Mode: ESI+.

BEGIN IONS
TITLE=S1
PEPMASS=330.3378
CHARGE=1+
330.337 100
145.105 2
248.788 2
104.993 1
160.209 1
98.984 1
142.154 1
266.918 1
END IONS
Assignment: Tentative composition C20H44NO2+. It comes off at 92 s.

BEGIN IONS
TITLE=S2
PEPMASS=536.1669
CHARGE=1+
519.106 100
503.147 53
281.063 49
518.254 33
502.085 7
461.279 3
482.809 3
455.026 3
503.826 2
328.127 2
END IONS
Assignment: Reads as siloxane background ion. A better scan would help confirm this. Confidence 0.93. It comes off at 74 s.

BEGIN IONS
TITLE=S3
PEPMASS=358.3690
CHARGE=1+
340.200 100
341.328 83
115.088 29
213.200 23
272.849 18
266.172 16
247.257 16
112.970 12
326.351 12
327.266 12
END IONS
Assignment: Tentative composition C22H48NO2+. Some main peaks are unassigned, so the spectrum may be mixed. It comes off at 51 s.

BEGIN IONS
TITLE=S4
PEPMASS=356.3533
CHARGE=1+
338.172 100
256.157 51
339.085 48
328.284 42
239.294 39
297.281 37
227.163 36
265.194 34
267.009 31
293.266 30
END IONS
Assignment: Tentative composition C22H46NO2+. Some main peaks are unassigned, so the spectrum may be mixed. It comes off at 87 s.

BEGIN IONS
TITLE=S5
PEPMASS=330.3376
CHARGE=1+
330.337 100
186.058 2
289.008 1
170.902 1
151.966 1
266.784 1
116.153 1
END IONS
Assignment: Tentative composition C20H44NO2+. It comes off at 82 s.

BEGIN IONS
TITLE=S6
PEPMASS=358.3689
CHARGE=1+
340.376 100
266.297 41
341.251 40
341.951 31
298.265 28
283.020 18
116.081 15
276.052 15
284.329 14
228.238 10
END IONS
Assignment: Tentative composition C22H48NO2+. Some main peaks are unassigned, so the spectrum may be mixed. It comes off at 61 s.

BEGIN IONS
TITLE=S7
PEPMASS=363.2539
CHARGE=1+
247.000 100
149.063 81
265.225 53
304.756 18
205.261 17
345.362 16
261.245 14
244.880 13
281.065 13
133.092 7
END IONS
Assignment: Tentative composition C22H35O4+. A better scan would help confirm this. Some main peaks are unassigned, so the spectrum may be mixed. It comes off at 96 s.

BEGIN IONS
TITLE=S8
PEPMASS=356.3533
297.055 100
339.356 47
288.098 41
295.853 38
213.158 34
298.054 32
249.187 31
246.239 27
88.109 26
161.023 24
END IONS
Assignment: Tentative composition C22H46NO2+. Some main peaks are unassigned, so the spectrum may be mixed. It comes off at 77 s.

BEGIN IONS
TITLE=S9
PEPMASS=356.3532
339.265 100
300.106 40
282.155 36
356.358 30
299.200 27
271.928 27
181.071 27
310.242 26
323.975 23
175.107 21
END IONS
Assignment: Tentative composition C22H46NO2+. Some main peaks are unassigned, so the spectrum may be mixed. It comes off at 56 s.

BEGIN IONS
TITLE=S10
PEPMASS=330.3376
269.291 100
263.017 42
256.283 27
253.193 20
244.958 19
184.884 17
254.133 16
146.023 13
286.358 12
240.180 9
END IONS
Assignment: Tentative composition C20H44NO2+. Some main peaks are unassigned, so the spectrum may be mixed. It comes off at 60 s.

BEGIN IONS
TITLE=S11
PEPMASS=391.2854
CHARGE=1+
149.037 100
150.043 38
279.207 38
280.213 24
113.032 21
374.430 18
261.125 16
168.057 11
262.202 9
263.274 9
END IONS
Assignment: Tentative composition C24H39O4+. A better scan would help confirm this. Some main peaks are unassigned, so the spectrum may be mixed. It comes off at 64 s.

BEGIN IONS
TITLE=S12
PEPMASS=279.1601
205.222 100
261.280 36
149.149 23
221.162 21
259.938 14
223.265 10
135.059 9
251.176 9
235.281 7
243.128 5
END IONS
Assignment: Tentative composition C16H23O4+. A better scan would help confirm this. Some main peaks are unassigned, so the spectrum may be mixed. It comes off at 75 s.

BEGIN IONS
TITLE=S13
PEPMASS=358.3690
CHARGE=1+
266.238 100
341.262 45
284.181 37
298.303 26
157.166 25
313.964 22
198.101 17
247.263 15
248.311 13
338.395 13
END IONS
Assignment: Tentative composition C22H48NO2+. A better scan would help confirm this. Some main peaks are unassigned, so the spectrum may be mixed. It comes off at 71 s.

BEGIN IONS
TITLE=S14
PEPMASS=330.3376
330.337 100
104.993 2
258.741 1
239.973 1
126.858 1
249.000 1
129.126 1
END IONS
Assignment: Tentative composition C20H44NO2+. It comes off at 60 s.

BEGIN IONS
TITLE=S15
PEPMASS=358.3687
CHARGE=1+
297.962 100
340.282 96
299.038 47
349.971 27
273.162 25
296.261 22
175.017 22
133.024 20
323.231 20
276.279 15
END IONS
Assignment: Tentative composition C22H48NO2+. Some main peaks are unassigned, so the spectrum may be mixed. It comes off at 40 s.

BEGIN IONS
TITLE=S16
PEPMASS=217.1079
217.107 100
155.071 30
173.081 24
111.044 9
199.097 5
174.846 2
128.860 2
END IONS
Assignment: Losses from the precursor: H2O to 199.097. Ranked ion formulas (unconfirmed): C10H17O5+ 0.89. Top candidate: [M+H]+ of C10H16O5. Under C10H17O5+: main product ions: 199.097 C10H15O4+, 173.081 C8H13O4+, 155.071 C8H11O3+, 111.044 C6H7O2+. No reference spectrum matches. It comes off at 79 s.

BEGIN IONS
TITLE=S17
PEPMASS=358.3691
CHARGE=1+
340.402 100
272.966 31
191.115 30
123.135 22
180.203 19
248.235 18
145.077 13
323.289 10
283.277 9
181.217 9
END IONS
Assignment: Tentative composition C22H48NO2+. A better scan would help confirm this. Some main peaks are unassigned, so the spectrum may be mixed. It comes off at 93 s.

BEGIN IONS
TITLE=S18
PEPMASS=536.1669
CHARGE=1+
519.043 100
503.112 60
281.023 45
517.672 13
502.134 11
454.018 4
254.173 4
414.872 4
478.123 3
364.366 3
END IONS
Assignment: Reads as siloxane background ion. A better scan would help confirm this. Confidence 0.93. It comes off at 84 s.

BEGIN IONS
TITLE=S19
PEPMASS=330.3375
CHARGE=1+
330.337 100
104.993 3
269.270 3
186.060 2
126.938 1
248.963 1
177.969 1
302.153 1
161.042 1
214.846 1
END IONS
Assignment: Tentative composition C20H44NO2+. It comes off at 72 s.

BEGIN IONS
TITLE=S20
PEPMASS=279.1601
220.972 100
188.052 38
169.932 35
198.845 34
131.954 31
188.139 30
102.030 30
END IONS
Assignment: Tentative composition C16H23O4+. A better scan would help confirm this. It comes off at 75 s.

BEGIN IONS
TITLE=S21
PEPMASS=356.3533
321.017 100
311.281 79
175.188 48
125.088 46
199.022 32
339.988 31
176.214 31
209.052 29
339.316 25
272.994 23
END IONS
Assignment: Tentative composition C22H46NO2+. Some main peaks are unassigned, so the spectrum may be mixed. It comes off at 67 s.

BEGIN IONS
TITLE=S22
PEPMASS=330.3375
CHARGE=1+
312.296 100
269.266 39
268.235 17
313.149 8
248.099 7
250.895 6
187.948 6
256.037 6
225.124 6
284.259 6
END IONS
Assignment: Tentative composition C20H44NO2+. Some main peaks are unassigned, so the spectrum may be mixed. It comes off at 72 s.

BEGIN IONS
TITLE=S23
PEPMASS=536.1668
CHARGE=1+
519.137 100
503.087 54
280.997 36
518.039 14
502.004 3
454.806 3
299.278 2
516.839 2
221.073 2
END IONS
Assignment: Reads as siloxane background ion. A better scan would help confirm this. Confidence 0.93. It comes off at 53 s.

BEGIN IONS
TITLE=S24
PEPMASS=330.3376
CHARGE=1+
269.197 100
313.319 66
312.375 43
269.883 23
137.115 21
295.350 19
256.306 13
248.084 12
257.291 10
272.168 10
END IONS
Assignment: Tentative composition C20H44NO2+. Some main peaks are unassigned, so the spectrum may be mixed. It comes off at 39 s.

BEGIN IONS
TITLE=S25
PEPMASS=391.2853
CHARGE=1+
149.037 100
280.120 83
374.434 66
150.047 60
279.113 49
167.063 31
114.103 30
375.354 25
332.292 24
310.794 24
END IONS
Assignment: Tentative composition C24H39O4+. A better scan would help confirm this. Some main peaks are unassigned, so the spectrum may be mixed. It comes off at 43 s.

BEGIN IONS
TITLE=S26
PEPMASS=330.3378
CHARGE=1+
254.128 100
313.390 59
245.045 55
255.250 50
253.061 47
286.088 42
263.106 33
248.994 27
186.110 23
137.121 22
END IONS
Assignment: Tentative composition C20H44NO2+. A better scan would help confirm this. Some main peaks are unassigned, so the spectrum may be mixed. It comes off at 92 s.

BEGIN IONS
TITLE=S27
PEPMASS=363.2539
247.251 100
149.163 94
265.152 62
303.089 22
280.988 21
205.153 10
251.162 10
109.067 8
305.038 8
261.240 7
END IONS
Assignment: Tentative composition C22H35O4+. A better scan would help confirm this. Some main peaks are unassigned, so the spectrum may be mixed. It comes off at 74 s.

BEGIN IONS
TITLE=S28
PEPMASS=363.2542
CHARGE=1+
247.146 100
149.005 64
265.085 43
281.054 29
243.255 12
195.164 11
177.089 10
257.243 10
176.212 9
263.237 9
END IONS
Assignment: Tentative composition C22H35O4+. A better scan would help confirm this. Some main peaks are unassigned, so the spectrum may be mixed. It comes off at 50 s.

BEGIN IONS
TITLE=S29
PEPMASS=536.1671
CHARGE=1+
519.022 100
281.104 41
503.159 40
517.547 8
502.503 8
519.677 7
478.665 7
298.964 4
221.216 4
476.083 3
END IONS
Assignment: Reads as siloxane background ion. A better scan would help confirm this. Confidence 0.93. It comes off at 95 s.

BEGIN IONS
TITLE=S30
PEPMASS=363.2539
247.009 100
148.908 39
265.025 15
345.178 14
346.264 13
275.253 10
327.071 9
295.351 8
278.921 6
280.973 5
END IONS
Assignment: Tentative composition C22H35O4+. A better scan would help confirm this. Some main peaks are unassigned, so the spectrum may be mixed. It comes off at 40 s.

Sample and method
Source: Homo sapiens
MS platform: LTQ Orbitrap Velos
Preparation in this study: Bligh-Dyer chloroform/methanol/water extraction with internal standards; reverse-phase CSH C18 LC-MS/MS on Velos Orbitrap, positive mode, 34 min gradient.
Treatment: viral protein NSP10 plasmid
Strain: HEK293T
Time: 48 h
Material: cells
Dataset: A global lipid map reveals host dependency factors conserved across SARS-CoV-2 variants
